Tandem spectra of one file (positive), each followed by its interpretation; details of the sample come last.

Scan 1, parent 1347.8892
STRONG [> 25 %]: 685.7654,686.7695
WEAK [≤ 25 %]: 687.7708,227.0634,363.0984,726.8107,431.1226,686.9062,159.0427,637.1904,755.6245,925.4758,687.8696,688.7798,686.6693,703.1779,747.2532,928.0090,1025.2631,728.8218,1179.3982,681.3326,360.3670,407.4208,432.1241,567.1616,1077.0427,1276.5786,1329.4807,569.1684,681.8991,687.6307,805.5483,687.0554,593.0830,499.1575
Best ion formula, uncertain: C84H126NaO8P2+. This ion alone may not settle the call. Much of the strong signal is not assigned to this ion. It comes off at 12.2 min.

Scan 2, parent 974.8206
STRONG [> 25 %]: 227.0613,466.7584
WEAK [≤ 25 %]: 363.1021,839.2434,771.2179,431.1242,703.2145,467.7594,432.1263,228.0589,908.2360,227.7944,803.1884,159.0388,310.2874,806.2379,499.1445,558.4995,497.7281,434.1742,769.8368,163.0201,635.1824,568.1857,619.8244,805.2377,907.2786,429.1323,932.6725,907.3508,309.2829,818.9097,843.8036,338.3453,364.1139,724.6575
Best ion formula, uncertain: C63H108NO6+. Much of the strong signal is not assigned to this ion. It comes off at 12.3 min.

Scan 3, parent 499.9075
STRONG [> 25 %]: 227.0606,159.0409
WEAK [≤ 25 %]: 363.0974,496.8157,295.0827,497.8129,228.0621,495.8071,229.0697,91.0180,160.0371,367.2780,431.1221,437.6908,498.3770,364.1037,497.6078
Reads as inorganic or metal-containing ion. This scan alone may not settle the call. (p = 0.71). It comes off at 12.3 min.

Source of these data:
Organism: Cyanobacteria
MS platform: maXis
Preparation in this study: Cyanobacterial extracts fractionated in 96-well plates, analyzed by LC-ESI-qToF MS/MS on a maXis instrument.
Run details: method: LC-ESI-qToF MS/MS, maXis
Project: Cyanobacteria
